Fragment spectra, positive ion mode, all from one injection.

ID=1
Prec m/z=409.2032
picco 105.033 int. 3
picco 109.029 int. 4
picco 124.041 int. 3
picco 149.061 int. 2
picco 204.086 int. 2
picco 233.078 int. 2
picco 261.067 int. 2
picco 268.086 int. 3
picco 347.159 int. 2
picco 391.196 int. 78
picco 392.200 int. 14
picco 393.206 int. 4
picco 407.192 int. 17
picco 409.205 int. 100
Formula candidates: C23H26FN4O2+, score 0.79. If right, neutral C23H25FN4O2, [M+H]+. Under C23H26FN4O2+: main product ions: 391.196 C23H24FN4O+, 109.029 C6H5O2+. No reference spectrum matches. RT 164 s.

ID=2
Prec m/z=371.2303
picco 87.047 int. 4
picco 89.061 int. 100 C4H9O2+
picco 90.060 int. 3
picco 99.045 int. 4 C5H7O2+
picco 105.033 int. 3
picco 133.087 int. 55 C6H13O3+
picco 149.062 int. 16
picco 177.114 int. 10 C8H17O4+
picco 193.136 int. 4
picco 205.096 int. 4
picco 209.050 int. 3
picco 233.070 int. 3
picco 351.184 int. 3
picco 369.187 int. 8
[M+H]+ of C16H34O9; a weak lead is Octaethylene glycol, OCCOCCOCCOCCOCCOCCOCCOCCO or something close to it. Another ion of the same compound would help confirm this. RT 170 s.

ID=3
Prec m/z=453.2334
picco 149.065 int. 2
picco 181.052 int. 2
picco 251.124 int. 2
picco 435.224 int. 63 C19H32N4NaO6+ loss of H2O
picco 436.226 int. 11
picco 437.228 int. 2
picco 451.219 int. 16
picco 453.235 int. 100 precursor
Likely formula C19H34N4O7 ([M+Na]+, ion C19H34N4NaO7+). Another ion of the same compound would help confirm this. RT 173 s.

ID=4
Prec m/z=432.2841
picco 87.046 int. 5 C4H7O2+
picco 89.061 int. 78 C4H9O2+
picco 133.087 int. 100 C6H13O3+
picco 134.090 int. 7
picco 177.113 int. 33 C8H17O4+
picco 178.119 int. 2
picco 221.142 int. 5
picco 231.057 int. 2
picco 249.067 int. 4
picco 283.180 int. 3
picco 327.203 int. 4
picco 371.231 int. 4
picco 415.259 int. 15 C18H39O10+ loss of NH3
picco 416.261 int. 4
Likely Nonaethylene glycol, OCCOCCOCCOCCOCCOCCOCCOCCOCCO (C18H38O10, [M+NH4]+). Likely class: Organooxygen compounds. RT 178 s.
Ranked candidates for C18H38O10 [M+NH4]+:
- 87% Nonaethylene glycol, OCCOCCOCCOCCOCCOCCOCCOCCOCCO
- 13% not listed

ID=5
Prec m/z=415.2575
picco 89.061 int. 100 C4H9O2+
picco 99.046 int. 11 C5H7O2+
picco 133.088 int. 56 C6H13O3+
picco 177.113 int. 12 C8H17O4+
picco 231.056 int. 16
picco 239.128 int. 68
picco 240.129 int. 10
picco 241.075 int. 9
picco 241.107 int. 12
picco 247.025 int. 11
picco 249.065 int. 19
picco 259.086 int. 14
picco 277.096 int. 12
picco 413.214 int. 14
Likely Nonaethylene glycol, OCCOCCOCCOCCOCCOCCOCCOCCOCCO (C18H38O10, [M+H]+). A better scan would help confirm this. RT 180 s.
Ranked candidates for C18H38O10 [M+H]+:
- 76% Nonaethylene glycol, OCCOCCOCCOCCOCCOCCOCCOCCOCCO
- 24% not listed

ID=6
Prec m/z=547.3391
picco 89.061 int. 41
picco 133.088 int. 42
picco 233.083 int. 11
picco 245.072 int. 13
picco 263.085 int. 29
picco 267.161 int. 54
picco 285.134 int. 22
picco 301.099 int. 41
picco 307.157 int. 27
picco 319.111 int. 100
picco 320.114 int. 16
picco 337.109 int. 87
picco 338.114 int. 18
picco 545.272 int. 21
Best ion formula, uncertain: C24H51O13+. A better scan would help confirm this. Much of the strong signal is not assigned to this ion. RT 200 s.

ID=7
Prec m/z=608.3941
picco 87.045 int. 4 C4H7O2+
picco 89.061 int. 32 C4H9O2+
picco 133.088 int. 64 C6H13O3+
picco 134.092 int. 5
picco 177.115 int. 29
picco 221.140 int. 4 C10H21O5+
picco 267.161 int. 100 C15H23O4+
picco 268.164 int. 14
picco 319.111 int. 4
picco 363.144 int. 4
picco 365.141 int. 13
picco 367.210 int. 4
picco 591.365 int. 12 C26H55O14+ loss of NH3
picco 608.394 int. 5
Best ion formula, uncertain: C26H58NO14+. RT 205 s.

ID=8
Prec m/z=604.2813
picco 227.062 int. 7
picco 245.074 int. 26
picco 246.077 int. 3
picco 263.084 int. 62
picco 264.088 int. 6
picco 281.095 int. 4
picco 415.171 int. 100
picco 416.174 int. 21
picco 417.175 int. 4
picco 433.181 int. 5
Likely formula C30H39N5O7 ([M+Na]+, ion C30H39N5NaO7+). Another ion of the same compound would help confirm this. RT 213 s.

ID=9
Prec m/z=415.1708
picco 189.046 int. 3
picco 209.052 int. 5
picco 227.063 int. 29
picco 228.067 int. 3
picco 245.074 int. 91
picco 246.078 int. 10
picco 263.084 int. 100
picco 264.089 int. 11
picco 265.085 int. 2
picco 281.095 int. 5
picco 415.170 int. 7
Formula candidates: C22H27N2O4S+, score 0.19. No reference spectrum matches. RT 213 s.

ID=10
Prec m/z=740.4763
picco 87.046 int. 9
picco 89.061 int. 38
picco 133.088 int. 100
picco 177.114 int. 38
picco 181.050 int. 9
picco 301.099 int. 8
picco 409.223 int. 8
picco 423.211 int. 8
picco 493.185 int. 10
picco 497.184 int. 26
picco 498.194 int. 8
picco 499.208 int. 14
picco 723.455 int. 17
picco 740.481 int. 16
Losses from the precursor: NH3 to 723.455. Low-mass fragments fit 89.061 C4H9O2+. No confident formula. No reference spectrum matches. RT 218 s.

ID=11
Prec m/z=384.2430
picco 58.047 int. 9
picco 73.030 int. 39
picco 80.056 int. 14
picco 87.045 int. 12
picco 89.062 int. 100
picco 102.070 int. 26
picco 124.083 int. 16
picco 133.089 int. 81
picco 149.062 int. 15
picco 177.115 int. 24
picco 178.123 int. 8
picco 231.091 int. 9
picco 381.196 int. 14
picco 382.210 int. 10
Low-mass fragments fit 87.045 C4H7O2+, 73.030 C3H5O2+. No confident formula. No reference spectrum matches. RT 219 s.

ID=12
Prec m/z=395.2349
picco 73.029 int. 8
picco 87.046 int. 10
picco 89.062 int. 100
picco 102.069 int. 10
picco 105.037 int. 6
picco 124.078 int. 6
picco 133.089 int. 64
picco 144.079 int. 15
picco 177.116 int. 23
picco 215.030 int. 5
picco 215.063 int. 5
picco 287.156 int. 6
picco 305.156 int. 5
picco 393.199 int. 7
Low-mass fragments fit 124.078 C7H10NO+, 73.029 C3H5O2+. No confident formula. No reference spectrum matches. RT 221 s.

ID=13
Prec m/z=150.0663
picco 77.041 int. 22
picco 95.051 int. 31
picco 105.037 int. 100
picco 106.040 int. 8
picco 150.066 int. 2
Likely formula C7H7N3O ([M+H]+, ion C7H8N3O+). Much of the strong signal is not assigned to this ion. RT 222 s.

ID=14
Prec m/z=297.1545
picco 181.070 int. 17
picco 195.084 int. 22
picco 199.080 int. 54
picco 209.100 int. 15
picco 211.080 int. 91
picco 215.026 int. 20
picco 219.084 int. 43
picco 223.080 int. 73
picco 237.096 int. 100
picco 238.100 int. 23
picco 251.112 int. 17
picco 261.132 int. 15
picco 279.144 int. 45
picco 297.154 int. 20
Likely metal adduct ion. RT 225 s.

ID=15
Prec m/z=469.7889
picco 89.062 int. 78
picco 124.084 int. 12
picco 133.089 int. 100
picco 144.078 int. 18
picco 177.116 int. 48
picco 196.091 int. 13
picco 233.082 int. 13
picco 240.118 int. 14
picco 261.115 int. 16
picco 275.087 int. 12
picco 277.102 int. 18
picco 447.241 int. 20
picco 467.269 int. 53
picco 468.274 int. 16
Low-mass fragments fit 89.062 C4H9O2+. No confident formula. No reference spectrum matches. RT 231 s.

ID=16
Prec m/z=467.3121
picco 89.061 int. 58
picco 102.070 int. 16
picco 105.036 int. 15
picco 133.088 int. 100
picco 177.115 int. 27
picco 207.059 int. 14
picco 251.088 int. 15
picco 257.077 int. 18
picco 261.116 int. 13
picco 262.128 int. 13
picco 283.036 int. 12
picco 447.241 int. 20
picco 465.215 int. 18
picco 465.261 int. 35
Low-mass fragments fit 89.061 C4H9O2+. No confident formula. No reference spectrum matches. RT 231 s.

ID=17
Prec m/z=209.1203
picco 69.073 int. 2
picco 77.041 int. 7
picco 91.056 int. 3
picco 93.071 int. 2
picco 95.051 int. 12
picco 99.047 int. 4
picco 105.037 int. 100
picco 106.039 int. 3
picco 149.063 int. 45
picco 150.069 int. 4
Formula candidates: C9H21O3S+, score 0.68. If right, neutral C9H20O3S, [M+H]+. Under C9H21O3S+: main product ions: 149.063 C6H13O2S+, 105.037 C4H9OS+, 95.051 C6H7O+, 77.041 C3H9S+. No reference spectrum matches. RT 242 s.

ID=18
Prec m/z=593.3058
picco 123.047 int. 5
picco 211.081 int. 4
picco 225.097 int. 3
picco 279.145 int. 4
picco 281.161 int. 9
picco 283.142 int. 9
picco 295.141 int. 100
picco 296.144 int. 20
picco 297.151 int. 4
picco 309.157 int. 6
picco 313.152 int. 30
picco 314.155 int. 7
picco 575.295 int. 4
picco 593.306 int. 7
Formula candidates: C28H49O11S+, score 0.08. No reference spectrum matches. RT 247 s.

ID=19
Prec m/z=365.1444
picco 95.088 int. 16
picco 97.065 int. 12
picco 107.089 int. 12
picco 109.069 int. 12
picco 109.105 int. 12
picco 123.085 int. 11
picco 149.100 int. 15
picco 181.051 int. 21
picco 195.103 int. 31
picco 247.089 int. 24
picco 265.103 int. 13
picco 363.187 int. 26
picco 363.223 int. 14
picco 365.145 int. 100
No confident formula. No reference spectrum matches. RT 255 s.

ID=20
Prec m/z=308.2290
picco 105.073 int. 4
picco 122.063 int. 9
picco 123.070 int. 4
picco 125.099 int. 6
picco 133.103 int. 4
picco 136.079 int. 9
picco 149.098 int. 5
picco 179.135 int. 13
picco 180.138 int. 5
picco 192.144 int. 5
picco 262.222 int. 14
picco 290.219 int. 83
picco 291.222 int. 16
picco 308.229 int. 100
Losses from the precursor: H2O to 290.219, CH2O2 to 262.222. No confident formula. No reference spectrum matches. RT 256 s.

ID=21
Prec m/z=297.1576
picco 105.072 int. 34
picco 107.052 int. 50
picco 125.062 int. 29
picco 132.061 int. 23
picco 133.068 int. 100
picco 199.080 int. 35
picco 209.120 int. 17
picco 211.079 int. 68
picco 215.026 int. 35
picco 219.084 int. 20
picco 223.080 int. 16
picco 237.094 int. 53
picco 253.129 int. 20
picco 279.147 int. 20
Losses from the precursor: H2O to 279.147. No confident formula. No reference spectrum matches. RT 259 s.

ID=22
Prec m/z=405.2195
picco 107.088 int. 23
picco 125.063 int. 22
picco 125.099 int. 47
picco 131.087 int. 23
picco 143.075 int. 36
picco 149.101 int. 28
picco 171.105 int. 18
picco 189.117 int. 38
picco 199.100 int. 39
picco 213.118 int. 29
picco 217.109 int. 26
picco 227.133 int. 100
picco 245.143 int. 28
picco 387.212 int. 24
Losses from the precursor: H2O to 387.212. No confident formula. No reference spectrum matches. RT 264 s.

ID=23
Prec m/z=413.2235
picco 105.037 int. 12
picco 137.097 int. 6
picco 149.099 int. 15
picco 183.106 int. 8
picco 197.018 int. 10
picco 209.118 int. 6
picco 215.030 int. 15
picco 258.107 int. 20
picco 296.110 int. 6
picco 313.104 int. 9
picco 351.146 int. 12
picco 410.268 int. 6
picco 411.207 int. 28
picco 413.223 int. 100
No confident formula. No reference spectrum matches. RT 267 s.

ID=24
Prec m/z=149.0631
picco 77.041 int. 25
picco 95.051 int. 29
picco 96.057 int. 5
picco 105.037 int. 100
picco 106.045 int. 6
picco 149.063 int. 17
Formula candidates: C6H13O2S+, score 0.39. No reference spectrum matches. RT 273 s.

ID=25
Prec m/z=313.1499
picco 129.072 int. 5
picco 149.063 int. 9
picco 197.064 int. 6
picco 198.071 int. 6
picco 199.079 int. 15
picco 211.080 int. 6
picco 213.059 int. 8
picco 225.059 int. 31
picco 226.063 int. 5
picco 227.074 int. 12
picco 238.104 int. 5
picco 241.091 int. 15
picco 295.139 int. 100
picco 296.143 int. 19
Losses from the precursor: H2O to 295.139. Formula candidates: C16H25O4S+, score 0.19. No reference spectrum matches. RT 282 s.

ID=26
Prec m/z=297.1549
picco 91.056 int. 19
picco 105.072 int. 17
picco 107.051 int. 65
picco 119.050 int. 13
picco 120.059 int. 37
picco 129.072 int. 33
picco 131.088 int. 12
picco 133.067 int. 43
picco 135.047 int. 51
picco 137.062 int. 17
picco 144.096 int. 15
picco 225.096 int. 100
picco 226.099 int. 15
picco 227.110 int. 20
Formula candidates: C16H25O3S+, score 0.44. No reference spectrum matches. RT 287 s.

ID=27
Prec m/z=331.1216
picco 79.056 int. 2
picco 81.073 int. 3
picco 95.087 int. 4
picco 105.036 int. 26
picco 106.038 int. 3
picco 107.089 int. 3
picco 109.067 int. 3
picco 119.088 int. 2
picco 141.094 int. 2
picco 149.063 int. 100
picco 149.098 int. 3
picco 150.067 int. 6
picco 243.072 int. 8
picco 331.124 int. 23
Best ion formula, uncertain: C18H19O6+. A better scan would help confirm this. Much of the strong signal is not assigned to this ion. RT 287 s.

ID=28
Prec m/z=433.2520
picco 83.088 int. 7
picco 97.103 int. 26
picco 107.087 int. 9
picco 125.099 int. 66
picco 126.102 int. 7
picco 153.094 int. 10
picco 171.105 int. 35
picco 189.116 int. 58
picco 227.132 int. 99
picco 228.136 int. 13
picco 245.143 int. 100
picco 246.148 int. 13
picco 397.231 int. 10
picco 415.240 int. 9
Low-mass fragments fit 107.087 C8H11+, 97.103 C7H13+, 83.088 C6H11+. No confident formula. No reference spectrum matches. RT 289 s.

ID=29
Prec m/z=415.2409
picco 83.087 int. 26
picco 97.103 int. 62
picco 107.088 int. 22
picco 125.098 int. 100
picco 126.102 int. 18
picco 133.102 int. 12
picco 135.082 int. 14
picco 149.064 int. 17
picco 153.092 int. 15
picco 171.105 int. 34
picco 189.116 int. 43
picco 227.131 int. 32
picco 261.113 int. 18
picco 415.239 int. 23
Low-mass fragments fit 97.103 C7H13+, 83.087 C6H11+. No confident formula. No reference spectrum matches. RT 290 s.

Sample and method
Organism or sample type: Homo sapiens
Acquired on: maXis
Study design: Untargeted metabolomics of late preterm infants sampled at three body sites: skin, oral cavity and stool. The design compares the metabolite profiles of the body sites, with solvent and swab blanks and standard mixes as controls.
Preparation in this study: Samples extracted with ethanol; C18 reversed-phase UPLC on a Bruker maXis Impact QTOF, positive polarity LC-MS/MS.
Clinical group: healthy late preterm infant
Method: C18 RP-UPLC maXis Impact positive mode
Material: oral cavity swab
